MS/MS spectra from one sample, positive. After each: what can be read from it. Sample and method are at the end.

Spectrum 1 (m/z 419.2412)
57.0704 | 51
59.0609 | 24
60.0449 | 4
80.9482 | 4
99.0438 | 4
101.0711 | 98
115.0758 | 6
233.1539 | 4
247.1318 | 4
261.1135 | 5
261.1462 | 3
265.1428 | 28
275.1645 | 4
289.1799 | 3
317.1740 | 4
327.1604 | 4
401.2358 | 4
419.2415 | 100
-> Ion formula probably C24H35O6+. This scan alone may not settle the call. Observed at 4.2 min.

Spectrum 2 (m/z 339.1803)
57.0704 | 77 C4H9+
69.0703 | 12 C5H9+
81.0701 | 14 C6H9+
95.0858 | 15 C7H11+
97.0647 | 6 C6H9O+
109.1014 | 13 C8H13+
111.0803 | 6 C7H11O+
121.1012 | 12 C9H13+
123.1169 | 6 C9H15+
125.0965 | 5 C8H13O+
143.1068 | 11 C8H15O2+
149.0965 | 6 C10H13O+
163.1119 | 11 C11H15O+
167.1069 | 16 C10H15O2+
181.0855 | 9 C10H13O3+
195.1013 | 12 C11H15O3+
241.1069 | 6 C12H17O5+
339.1797 | 100 C18H27O6+ precursor
-> Ion formula probably C18H27O6+. Observed at 4.2 min.

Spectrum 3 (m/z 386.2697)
55.0548 | 6 C4H7+
57.0704 | 65 C4H9+
81.0704 | 4
83.0493 | 66 C5H7O+
175.0160 | 9
218.0815 | 33 C12H12NO3+
257.0570 | 14
274.1436 | 51 C16H20NO3+
309.1703 | 4
313.1195 | 100
313.1774 | 4
314.1227 | 12
327.1575 | 15
330.2067 | 82 C20H28NO3+
331.2113 | 5
343.2268 | 5 C22H31O3+
369.1834 | 26
386.2711 | 27 C24H36NO3+ precursor
-> Likely formula C24H35NO3 ([M+H]+, ion C24H36NO3+). Observed at 4.2 min.

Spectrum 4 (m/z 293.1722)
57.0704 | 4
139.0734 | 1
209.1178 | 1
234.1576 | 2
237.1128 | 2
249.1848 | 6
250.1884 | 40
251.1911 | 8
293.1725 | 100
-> Ion formula probably C15H26NaO4+. Another ion of the same compound would help confirm this. Observed at 4.2 min.

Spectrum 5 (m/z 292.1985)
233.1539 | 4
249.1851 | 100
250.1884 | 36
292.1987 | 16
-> Ion formula probably C18H27O3+. The selected precursor is its M+1 isotope peak. Observed at 4.2 min.

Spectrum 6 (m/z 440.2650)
57.0704 | 88 C4H9+
115.0870 | 5
127.0754 | 4
183.1387 | 10 C11H19O2+
191.1067 | 4
193.1219 | 4
209.1176 | 4
235.0967 | 12 C13H15O4+
295.1885 | 9
321.1711 | 8 C18H25O5+
339.1809 | 4 C18H27O6+
366.1443 | 4
367.1522 | 6
377.2329 | 5 C22H33O5+
423.2384 | 100 C23H35O7+
424.2421 | 11
-> Ion formula probably C23H38NO7+. Observed at 4.2 min.

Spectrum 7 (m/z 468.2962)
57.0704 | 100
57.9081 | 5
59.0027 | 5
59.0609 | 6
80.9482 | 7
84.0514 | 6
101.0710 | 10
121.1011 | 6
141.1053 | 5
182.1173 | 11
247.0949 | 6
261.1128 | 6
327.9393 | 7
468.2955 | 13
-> By mass alone: 121.1011 C9H13+, 101.0710 C4H9N2O+, 59.0609 C2H7N2+, 57.0704 C4H9+. Observed at 4.2 min.

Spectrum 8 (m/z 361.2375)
57.0704 | 65 C4H9+
81.0700 | 8 C6H9+
83.0858 | 12 C6H11+
95.0859 | 5 C7H11+
107.0858 | 9 C8H11+
109.1017 | 8 C8H13+
121.1013 | 4 C9H13+
125.0965 | 9 C8H13O+
135.0810 | 13 C9H11O+
173.1177 | 5 C9H17O3+
191.1433 | 100 C13H19O+
192.1468 | 8
203.1069 | 49 C13H15O2+
257.1518 | 14
259.1700 | 31 C17H23O2+
273.1118 | 8
319.1895 | 9 C19H27O4+
361.2379 | 31 C22H33O4+ precursor
-> Likely formula C22H32O4 ([M+H]+, ion C22H33O4+). Observed at 4.3 min.

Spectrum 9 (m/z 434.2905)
57.0704 | 100 C4H9+
67.0543 | 4
69.0703 | 4 C5H9+
71.0495 | 5 C4H7O+
80.9481 | 5
81.0703 | 4 C6H9+
102.0913 | 5
107.0848 | 4
123.1170 | 5 C9H15+
139.0752 | 5 C8H11O2+
165.0915 | 5 C10H13O2+
171.1380 | 16 C10H19O2+
185.0814 | 26 C9H13O4+
193.0862 | 5 C11H13O3+
259.9627 | 4
273.1493 | 7 C17H21O3+
315.1588 | 31
391.1866 | 5
-> Ion formula probably C25H40NO5+. Observed at 4.3 min.

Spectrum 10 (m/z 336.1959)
57.0704 | 17 C4H9+
177.0916 | 7 C11H13O2+
191.1045 | 5
195.1019 | 3
205.0865 | 5
209.0818 | 4
223.0965 | 9
224.1001 | 2
233.1541 | 3 C15H21O2+
252.1386 | 4 C17H18NO+
254.1182 | 1 C16H16NO2+
261.1487 | 1
279.1588 | 5
280.1326 | 9 C18H18NO2+
280.1628 | 3
308.2003 | 3 C21H26NO+
320.1648 | 6 C21H22NO2+
336.1954 | 100 C22H26NO2+ precursor
-> Ion formula probably C22H26NO2+. Observed at 4.4 min.

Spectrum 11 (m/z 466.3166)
57.0704 | 100 C4H9+
59.0610 | 5
69.0701 | 4 C5H9+
74.0968 | 11
97.0653 | 4
101.0706 | 3
157.1019 | 4
175.1120 | 12 C12H15O+
193.1227 | 27 C12H17O2+
249.1849 | 42 C16H25O2+
257.1173 | 18
258.1850 | 3
269.1529 | 4
277.1795 | 4
287.1607 | 4
305.1751 | 4
315.1590 | 11
447.3471 | 6
-> Likely formula C26H40O6 ([M+NH4]+, ion C26H44NO6+). Observed at 4.4 min.

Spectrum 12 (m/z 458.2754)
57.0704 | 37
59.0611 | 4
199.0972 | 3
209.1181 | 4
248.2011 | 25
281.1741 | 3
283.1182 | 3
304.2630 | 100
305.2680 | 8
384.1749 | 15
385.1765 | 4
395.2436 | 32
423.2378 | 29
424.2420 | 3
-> Tentative formulas, best first: C23H40NO8+ (74% of fragment height). Assuming C23H40NO8+: peaks explained: 423.2378 C23H35O7+, 395.2436 C22H35O6+, 304.2630 C20H34NO+, 248.2011 C16H26NO+, 57.0704 C4H9+. Neutral losses: H2O + NH3 to 423.2378. Observed at 4.4 min.

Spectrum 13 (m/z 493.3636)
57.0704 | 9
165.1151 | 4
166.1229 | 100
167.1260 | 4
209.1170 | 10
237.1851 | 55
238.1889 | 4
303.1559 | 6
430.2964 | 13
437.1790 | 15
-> Tentative formulas, best first: C28H49N2O5+ (70% of fragment height). Assuming C28H49N2O5+: assigned ions: 430.2964 C26H40NO4+, 237.1851 C15H25O2+, 209.1170 C12H17O3+, 166.1229 C10H16NO+, 57.0704 C4H9+. Observed at 4.4 min.

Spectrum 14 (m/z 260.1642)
55.0547 | 3 C4H7+
57.0704 | 9 C4H9+
62.9904 | 1
69.0703 | 10 C5H9+
71.0858 | 8 C5H11+
77.0059 | 6
81.0700 | 2 C6H9+
83.0858 | 8 C6H11+
85.1013 | 3 C6H13+
91.0211 | 1
97.1012 | 7 C7H13+
105.0371 | 1
111.1169 | 4 C8H15+
119.0525 | 1
133.0689 | 2
147.0835 | 1
245.1409 | 4 C15H19NO2+•
260.1646 | 100 C16H22NO2+ precursor
-> Ion formula probably C16H22NO2+. Observed at 4.4 min.

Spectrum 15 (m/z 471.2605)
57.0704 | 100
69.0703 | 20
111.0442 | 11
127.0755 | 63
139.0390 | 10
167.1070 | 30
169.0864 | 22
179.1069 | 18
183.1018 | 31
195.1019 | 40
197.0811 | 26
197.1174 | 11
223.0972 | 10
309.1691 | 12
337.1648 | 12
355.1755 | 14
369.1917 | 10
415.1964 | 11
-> Tentative formulas, best first: C24H39O9+ (100% of fragment height). Assuming C24H39O9+: fragment formulas: 415.1964 C20H31O9+, 369.1917 C19H29O7+, 355.1755 C18H27O7+, 337.1648 C18H25O6+, 309.1691 C17H25O5+, 223.0972 C12H15O4+, 197.1174 C11H17O3+, 197.0811 C10H13O4+, 195.1019 C11H15O3+, 183.1018 C10H15O3+, 179.1069 C11H15O2+, 169.0864 C9H13O3+, 167.1070 C10H15O2+, 139.0390 C7H7O3+, 127.0755 C7H11O2+, 111.0442 C6H7O2+, 69.0703 C5H9+, 57.0704 C4H9+. Neutral losses: C4H8 to 415.1964. Observed at 4.4 min.

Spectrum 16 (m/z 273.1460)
57.0704 | 33 C4H9+
69.0702 | 34 C5H9+
71.0860 | 13 C5H11+
81.0702 | 17 C6H9+
83.0858 | 27 C6H11+
85.1014 | 9 C6H13+
95.0855 | 22 C7H11+
97.1012 | 28 C7H13+
109.1015 | 20 C8H13+
111.1170 | 18 C8H15+
123.1168 | 25 C9H15+
124.1208 | 7
167.0727 | 9
180.0813 | 17
181.0891 | 14
254.2480 | 6
255.2319 | 7
273.1461 | 100 C15H22NaO3+ precursor
-> Ion formula probably C15H22NaO3+. Observed at 4.4 min.

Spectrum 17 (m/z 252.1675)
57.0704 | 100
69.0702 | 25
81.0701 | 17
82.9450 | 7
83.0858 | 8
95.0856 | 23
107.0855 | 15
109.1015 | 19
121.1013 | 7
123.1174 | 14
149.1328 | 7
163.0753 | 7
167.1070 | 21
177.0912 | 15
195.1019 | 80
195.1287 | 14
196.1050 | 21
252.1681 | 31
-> Likely formula C15H22O3 ([M+H]+, ion C15H23O3+). The selected precursor is its M+1 isotope peak. Observed at 4.5 min.

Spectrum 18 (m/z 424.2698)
57.0704 | 47 C4H9+
127.0755 | 86 C7H11O2+
165.0912 | 5 C10H13O2+
167.1069 | 11 C10H15O2+
179.1066 | 8 C11H15O2+
197.1174 | 16 C11H17O3+
207.1016 | 6 C12H15O3+
221.1539 | 30 C14H21O2+
263.1641 | 25 C16H23O3+
281.1747 | 100 C16H25O4+
282.1781 | 8
317.2108 | 3
-> Likely formula C23H34O6 ([M+NH4]+, ion C23H38NO6+). Observed at 4.5 min.

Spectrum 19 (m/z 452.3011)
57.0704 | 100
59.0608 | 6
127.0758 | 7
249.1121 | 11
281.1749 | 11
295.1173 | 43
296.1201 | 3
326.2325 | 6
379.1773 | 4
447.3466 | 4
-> Tentative formulas, best first: C25H42NO6+ (74% of fragment height). Assuming C25H42NO6+: fragments: 326.2325 C18H32NO4+, 295.1173 C15H19O6+, 281.1749 C16H25O4+, 249.1121 C14H17O4+, 127.0758 C7H11O2+, 57.0704 C4H9+. Observed at 4.5 min.

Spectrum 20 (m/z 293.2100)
57.0704 | 35 C4H9+
95.0855 | 5 C7H11+
135.0806 | 100 C9H11O+
181.0861 | 33 C10H13O3+
-> Ion formula probably C18H29O3+. Observed at 4.5 min.

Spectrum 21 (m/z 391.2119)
57.0704 | 48 C4H9+
71.0858 | 8 C5H11+
149.0236 | 54 C8H5O3+
167.0340 | 6 C8H7O4+
187.1115 | 7 C13H15O+
215.1069 | 8 C14H15O2+
247.1330 | 13 C15H19O3+
263.1638 | 3
273.1479 | 4
289.1795 | 4
305.1744 | 100 C18H25O4+
306.1778 | 11
331.1909 | 3
345.2418 | 6
351.1933 | 6
-> Ion formula probably C22H31O6+. Observed at 4.5 min.

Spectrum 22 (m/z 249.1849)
57.0704 | 24 C4H9+
81.0701 | 2
124.0868 | 2
137.0599 | 11 C8H9O2+
162.0432 | 4
193.1226 | 69 C12H17O2+
194.1258 | 4
249.1851 | 100 C16H25O2+ precursor
-> [M+H]+ of C16H24O2, probably 3',5'-Bis(tert-butyl)-4'-hydroxyacetophenone, CC(=O)c1cc(C(C)(C)C)c(O)c(C(C)(C)C)c1. Observed at 4.5 min.
Candidates for C16H24O2 [M+H]+, with the chance of each: 3',5'-Bis(tert-butyl)-4'-hydroxyacetophenone, CC(=O)c1cc(C(C)(C)C)c(O)c(C(C)(C)C)c1 (0.75); 1-(3,5-ditert-butyl-2-hydroxyphenyl)ethanone, CC(=O)c1cc(C(C)(C)C)cc(C(C)(C)C)c1O (0.03); 7-tert-butyl-2,2,8-trimethyl-3,4-dihydrochromen-6-ol, Cc1c2c(cc(O)c1C(C)(C)C)CCC(C)(C)O2 (0.03); something else (0.19)

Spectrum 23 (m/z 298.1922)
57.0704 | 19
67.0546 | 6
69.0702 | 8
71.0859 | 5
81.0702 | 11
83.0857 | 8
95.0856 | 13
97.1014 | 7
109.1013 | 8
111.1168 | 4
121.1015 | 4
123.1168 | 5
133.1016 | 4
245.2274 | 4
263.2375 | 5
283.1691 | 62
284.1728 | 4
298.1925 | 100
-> Tentative formulas, best first: C18H24N3O+ (85% of fragment height). By mass alone: 133.1016 C10H13+, 123.1168 C9H15+, 121.1015 C9H13+, 111.1168 C8H15+, 109.1013 C8H13+, 97.1014 C7H13+, 95.0856 C7H11+, 83.0857 C6H11+, 81.0702 C6H9+, 71.0859 C5H11+, 69.0702 C5H9+, 67.0546 C5H7+, 57.0704 C4H9+. Observed at 4.6 min.

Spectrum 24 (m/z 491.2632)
57.0704 | 32 C4H9+
165.0547 | 5 C9H9O3+
223.1334 | 8 C13H19O3+
251.1279 | 15 C14H19O4+
285.1823 | 60 C17H26NaO2+
286.1861 | 4
307.1900 | 5
329.1724 | 100 C18H26NaO4+
330.1758 | 8
355.2276 | 5 C23H31O3+
389.1939 | 20 C20H30NaO6+
491.2619 | 73 C25H40NaO8+ precursor
-> Likely formula C25H40O8 ([M+Na]+, ion C25H40NaO8+). Another ion of the same compound would help confirm this. Observed at 4.6 min.

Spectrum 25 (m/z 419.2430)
57.0704 | 100 C4H9+
111.0805 | 7 C7H11O+
177.0549 | 4
201.0911 | 3
205.0498 | 15 C11H9O4+
215.1071 | 5 C14H15O2+
233.1175 | 7 C14H17O3+
243.1015 | 6 C15H15O3+
261.1121 | 21 C15H17O4+
271.1692 | 4 C18H23O2+
289.1794 | 3
299.1638 | 9 C19H23O3+
317.1745 | 8 C19H25O4+
363.1809 | 4
-> Likely formula C24H34O6 ([M+H]+, ion C24H35O6+). Observed at 4.6 min.

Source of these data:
Source given for the study: environmental samples
Acquired on: Q Exactive
Preparation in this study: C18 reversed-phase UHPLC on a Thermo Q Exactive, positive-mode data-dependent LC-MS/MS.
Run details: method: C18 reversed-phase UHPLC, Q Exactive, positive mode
Project: EMP 500 Metabolomics
Repository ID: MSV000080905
